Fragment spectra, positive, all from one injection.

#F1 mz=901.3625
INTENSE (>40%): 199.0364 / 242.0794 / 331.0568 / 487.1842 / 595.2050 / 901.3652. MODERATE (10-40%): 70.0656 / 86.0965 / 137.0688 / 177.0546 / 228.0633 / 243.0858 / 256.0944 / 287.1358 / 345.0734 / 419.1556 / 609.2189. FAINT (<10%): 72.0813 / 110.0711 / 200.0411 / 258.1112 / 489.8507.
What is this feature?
Small ions: 86.0965 C5H12N+, 72.0813 C4H10N+, 70.0656 C4H8N+. Commonly read as 86.0965 (leucine or isoleucine immonium), 70.0656 (proline immonium), though other structures fit. Formula: undetermined. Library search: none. Retention 3.5 min.

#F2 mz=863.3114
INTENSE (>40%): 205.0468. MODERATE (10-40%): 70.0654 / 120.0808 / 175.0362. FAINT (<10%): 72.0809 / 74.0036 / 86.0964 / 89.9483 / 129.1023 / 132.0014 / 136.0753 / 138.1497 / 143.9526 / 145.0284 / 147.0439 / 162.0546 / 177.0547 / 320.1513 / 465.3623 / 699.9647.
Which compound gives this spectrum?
Small ions: 120.0808 C8H10N+, 86.0964 C5H12N+, 72.0809 C4H10N+, 70.0654 C4H8N+. Commonly read as 70.0654 (proline immonium), though other structures fit. Formula: undetermined. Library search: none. Retention 3.6 min.

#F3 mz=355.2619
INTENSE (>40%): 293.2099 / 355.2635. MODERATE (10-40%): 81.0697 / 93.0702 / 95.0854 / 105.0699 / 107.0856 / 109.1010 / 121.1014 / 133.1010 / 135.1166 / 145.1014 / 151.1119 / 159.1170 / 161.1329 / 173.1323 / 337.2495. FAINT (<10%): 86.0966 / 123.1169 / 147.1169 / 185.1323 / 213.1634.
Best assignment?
Small ions: 161.1329 C12H17+, 159.1170 C12H15+, 151.1119 C10H15O+, 121.1014 C9H13+, 109.1010 C8H13+, 107.0856 C8H11+, 95.0854 C7H11+, 81.0697 C6H9+. Formula: undetermined. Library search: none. Retention 3.4 min.

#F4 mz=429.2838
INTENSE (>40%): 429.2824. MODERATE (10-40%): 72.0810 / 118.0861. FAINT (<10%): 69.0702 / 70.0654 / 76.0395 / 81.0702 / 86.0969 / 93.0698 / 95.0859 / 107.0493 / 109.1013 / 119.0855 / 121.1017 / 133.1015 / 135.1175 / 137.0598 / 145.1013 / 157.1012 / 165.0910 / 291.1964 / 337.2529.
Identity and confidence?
Small ions: 118.0861 C5H12NO2+, 109.1013 C8H13+, 107.0493 C7H7O+, 95.0859 C7H11+, 93.0698 C7H9+, 86.0969 C5H12N+, 72.0810 C4H10N+, 70.0654 C4H8N+. Commonly read as 86.0969 (leucine or isoleucine immonium), 70.0654 (proline immonium), though other structures fit. Formula: undetermined. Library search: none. Retention 3.6 min.

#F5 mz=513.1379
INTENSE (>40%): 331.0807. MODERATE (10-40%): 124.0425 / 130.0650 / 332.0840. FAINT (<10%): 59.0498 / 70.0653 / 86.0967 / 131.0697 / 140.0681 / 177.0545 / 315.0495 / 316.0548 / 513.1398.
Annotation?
Small ions: 130.0650 C9H8N+, 86.0967 C5H12N+. Commonly read as 130.0650 (indole methylene), though other structures fit. Formula: undetermined. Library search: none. Retention 3.5 min.

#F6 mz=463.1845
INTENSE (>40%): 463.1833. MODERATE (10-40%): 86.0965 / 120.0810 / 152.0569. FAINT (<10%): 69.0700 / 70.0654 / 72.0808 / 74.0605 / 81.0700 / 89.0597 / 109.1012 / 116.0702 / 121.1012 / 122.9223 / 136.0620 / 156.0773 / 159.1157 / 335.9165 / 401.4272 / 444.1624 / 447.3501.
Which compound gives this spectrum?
Tentatively Diferuloyl putrescine, COc1cc(C=CC(=O)NCCCCNC(=O)C=Cc2ccc(O)c(OC)c2)ccc1O (C24H28N2O6, [M+Na]+). Another ion of the same compound would help confirm this. Confidence 0.56. Retention 3.4 min.

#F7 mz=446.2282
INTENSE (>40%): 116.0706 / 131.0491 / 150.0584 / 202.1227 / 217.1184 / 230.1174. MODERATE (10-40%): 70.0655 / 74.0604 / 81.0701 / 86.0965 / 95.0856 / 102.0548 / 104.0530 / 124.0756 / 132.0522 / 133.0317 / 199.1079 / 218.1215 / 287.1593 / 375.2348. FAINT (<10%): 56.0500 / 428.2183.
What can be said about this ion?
Likely formula C23H31N3O6 ([M+H]+, ion C23H32N3O6+). Confidence 0.88. Retention 3.4 min.
Candidates for C23H31N3O6 [M+H]+, with the chance of each: CC(C)C(NC(=O)C=Cc1ccccc1)C(=O)NC(C(=O)N1CCCC1C(=O)O)C(C)O (in silico) 0.12; none of these 0.88

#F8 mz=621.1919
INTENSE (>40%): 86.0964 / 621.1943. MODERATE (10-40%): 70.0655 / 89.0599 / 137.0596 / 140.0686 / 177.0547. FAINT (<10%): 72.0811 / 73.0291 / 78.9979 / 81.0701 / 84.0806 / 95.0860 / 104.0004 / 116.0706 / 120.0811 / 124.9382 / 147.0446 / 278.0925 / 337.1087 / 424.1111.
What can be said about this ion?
Small ions: 120.0811 C8H10N+, 116.0706 C5H10NO2+, 95.0860 C7H11+, 89.0599 C4H9O2+, 86.0964 C5H12N+, 84.0806 C5H10N+, 72.0811 C4H10N+, 70.0655 C4H8N+. Commonly read as 120.0811 (phenylalanine immonium), 89.0599 (polyethylene glycol unit), 86.0964 (leucine or isoleucine immonium), though other structures fit. Formula candidates: C28H33N2O14+ 0.14. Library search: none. Retention 3.5 min.

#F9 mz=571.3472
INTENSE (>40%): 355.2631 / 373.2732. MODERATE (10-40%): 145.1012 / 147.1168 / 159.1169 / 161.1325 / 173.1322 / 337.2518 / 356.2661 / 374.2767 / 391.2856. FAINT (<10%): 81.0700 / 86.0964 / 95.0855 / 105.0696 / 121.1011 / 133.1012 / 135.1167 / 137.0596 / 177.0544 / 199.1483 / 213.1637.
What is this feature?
Mass differences fit C6H12O6 to 391.2856. Likely formula C30H50O10 ([M+H]+, ion C30H51O10+). Some main peaks are unassigned, so the spectrum may be mixed. Retention 3.5 min.

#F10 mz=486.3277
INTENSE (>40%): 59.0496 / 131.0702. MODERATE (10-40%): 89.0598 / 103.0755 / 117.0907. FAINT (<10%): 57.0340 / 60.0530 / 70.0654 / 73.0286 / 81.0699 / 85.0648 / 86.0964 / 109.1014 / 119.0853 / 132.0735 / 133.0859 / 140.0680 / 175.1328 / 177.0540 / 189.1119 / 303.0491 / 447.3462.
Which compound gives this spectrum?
Small ions: 103.0755 C5H11O2+, 89.0598 C4H9O2+, 86.0964 C5H12N+, 73.0286 C3H5O2+, 70.0654 C4H8N+, 59.0496 C3H7O+. Commonly read as 89.0598 (polyethylene glycol unit), though other structures fit. Formula candidates: C22H48NO10+ 0.35. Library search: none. Retention 3.5 min.

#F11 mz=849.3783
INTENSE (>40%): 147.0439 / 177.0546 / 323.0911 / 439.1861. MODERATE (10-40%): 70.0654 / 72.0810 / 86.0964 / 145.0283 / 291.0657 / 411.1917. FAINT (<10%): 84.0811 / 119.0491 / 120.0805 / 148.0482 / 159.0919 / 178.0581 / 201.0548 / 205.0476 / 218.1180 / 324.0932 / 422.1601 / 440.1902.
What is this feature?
Small ions: 86.0964 C5H12N+, 72.0810 C4H10N+, 70.0654 C4H8N+. Formula: undetermined. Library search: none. Retention 3.5 min.

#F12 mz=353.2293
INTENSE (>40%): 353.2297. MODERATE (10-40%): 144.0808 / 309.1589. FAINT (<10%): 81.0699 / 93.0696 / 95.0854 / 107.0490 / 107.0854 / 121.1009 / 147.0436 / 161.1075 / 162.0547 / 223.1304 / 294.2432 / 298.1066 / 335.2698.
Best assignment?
Best ion formula, uncertain: C18H34NaO5+. Retention 3.6 min.

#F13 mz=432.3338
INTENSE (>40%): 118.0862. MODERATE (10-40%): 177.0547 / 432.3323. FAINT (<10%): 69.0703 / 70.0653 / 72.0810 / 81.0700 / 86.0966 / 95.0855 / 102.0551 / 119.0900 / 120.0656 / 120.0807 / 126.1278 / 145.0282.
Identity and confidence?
Small ions: 120.0656 C4H10NO3+, 118.0862 C5H12NO2+, 86.0966 C5H12N+, 72.0810 C4H10N+. Formula candidates: C23H46NO6+ 0.27. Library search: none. Retention 3.4 min.

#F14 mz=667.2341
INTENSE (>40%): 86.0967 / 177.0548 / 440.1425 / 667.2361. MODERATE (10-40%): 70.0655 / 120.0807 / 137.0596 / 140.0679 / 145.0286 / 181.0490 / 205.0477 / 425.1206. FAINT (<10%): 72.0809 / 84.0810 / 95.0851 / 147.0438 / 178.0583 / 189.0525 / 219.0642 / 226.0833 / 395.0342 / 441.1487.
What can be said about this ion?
Small ions: 120.0807 C8H10N+, 95.0851 C7H11+, 86.0967 C5H12N+, 84.0810 C5H10N+, 72.0809 C4H10N+, 70.0655 C4H8N+. Commonly read as 120.0807 (phenylalanine immonium), 86.0967 (leucine or isoleucine immonium), 70.0655 (proline immonium), though other structures fit. Formula: undetermined. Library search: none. Retention 3.4 min.

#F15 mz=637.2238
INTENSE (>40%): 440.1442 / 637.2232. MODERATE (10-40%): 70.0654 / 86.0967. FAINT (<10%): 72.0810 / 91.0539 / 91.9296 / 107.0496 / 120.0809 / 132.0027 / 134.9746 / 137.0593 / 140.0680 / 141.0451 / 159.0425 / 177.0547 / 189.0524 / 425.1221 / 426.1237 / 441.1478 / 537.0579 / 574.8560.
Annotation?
Small ions: 120.0809 C8H10N+, 107.0496 C7H7O+, 91.0539 C7H7+, 86.0967 C5H12N+, 72.0810 C4H10N+, 70.0654 C4H8N+. Commonly read as 86.0967 (leucine or isoleucine immonium), 70.0654 (proline immonium), though other structures fit. Formula: undetermined. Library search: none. Retention 3.4 min.

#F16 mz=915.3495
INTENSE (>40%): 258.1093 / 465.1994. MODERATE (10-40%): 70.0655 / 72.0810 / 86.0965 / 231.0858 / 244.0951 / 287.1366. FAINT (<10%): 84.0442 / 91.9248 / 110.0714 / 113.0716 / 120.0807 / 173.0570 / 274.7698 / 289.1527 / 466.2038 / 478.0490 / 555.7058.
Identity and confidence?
Small ions: 120.0807 C8H10N+, 113.0716 C5H9N2O+, 86.0965 C5H12N+, 84.0442 C4H6NO+, 72.0810 C4H10N+, 70.0655 C4H8N+. Commonly read as 86.0965 (leucine or isoleucine immonium), 70.0655 (proline immonium), though other structures fit. Formula: undetermined. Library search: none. Retention 3.4 min.

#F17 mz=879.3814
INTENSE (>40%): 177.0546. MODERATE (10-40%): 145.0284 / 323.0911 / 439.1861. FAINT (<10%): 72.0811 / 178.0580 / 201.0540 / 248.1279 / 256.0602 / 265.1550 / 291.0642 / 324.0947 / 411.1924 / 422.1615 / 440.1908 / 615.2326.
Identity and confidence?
Likely formula C48H54N4O12 ([M+H]+, ion C48H55N4O12+). This scan alone may not settle the call. Confidence 0.70. Retention 3.5 min.

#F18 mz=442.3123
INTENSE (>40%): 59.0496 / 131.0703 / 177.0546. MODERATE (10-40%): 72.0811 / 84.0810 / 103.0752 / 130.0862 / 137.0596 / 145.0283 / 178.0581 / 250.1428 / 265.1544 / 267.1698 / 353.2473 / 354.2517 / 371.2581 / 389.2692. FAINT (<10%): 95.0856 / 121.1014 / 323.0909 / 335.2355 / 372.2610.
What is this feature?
Small ions: 121.1014 C9H13+, 95.0856 C7H11+, 84.0810 C5H10N+, 72.0811 C4H10N+, 59.0496 C3H7O+. Commonly read as 84.0810 (lysine or pipecolate immonium), though other structures fit. Formula: undetermined. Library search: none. Retention 3.4 min.

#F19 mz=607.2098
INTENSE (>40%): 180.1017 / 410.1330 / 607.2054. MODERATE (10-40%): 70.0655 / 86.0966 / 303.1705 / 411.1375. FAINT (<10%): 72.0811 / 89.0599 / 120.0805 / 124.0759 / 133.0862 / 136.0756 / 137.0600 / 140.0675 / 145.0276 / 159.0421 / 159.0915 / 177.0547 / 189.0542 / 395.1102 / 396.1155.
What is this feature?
Small ions: 120.0805 C8H10N+, 89.0599 C4H9O2+, 86.0966 C5H12N+, 72.0811 C4H10N+, 70.0655 C4H8N+. Commonly read as 86.0966 (leucine or isoleucine immonium), 70.0655 (proline immonium), though other structures fit. Formula candidates: C23H35N4O15+ 0.08. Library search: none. Retention 3.5 min.

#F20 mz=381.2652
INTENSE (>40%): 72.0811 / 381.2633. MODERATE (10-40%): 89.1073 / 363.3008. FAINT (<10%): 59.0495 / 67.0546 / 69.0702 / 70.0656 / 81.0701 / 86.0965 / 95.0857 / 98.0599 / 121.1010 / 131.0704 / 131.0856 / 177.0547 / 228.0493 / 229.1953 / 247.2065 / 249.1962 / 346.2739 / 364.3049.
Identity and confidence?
Best ion formula, uncertain: C22H37O5+. This scan alone may not settle the call. Retention 3.5 min.

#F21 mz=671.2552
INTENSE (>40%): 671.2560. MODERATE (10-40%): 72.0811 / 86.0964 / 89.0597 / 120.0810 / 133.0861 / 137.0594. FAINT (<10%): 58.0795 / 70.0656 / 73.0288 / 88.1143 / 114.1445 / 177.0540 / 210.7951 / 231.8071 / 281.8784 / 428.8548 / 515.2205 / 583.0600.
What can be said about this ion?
Likely formula C35H40N2O10 ([M+Na]+, ion C35H40N2NaO10+). Another ion of the same compound would help confirm this. Confidence 0.78. Retention 3.5 min.

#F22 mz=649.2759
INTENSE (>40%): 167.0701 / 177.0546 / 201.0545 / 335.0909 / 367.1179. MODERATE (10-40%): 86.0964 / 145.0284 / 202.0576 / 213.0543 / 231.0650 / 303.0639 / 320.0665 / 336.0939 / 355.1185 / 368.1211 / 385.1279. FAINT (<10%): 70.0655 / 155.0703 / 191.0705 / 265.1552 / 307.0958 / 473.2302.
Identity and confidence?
Likely formula C35H40N2O10 ([M+H]+, ion C35H41N2O10+). Confidence 0.85. Retention 3.5 min.
Candidates for C35H40N2O10 [M+H]+, with the chance of each: COc1cc(C=CC(=O)NCCCCNC(=O)C=Cc2cc(OC)c3c(c2)C(CO)C(c2cc(OC)c(O)c(OC)c2)O3)ccc1O (in silico) 0.10; none of these 0.90

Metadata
Sample origin: Mus musculus
Instrument: Q Exactive
Material: feces
Method: C18 UHPLC, Q Exactive, positive mode
Strain: C57BL/6N
Title: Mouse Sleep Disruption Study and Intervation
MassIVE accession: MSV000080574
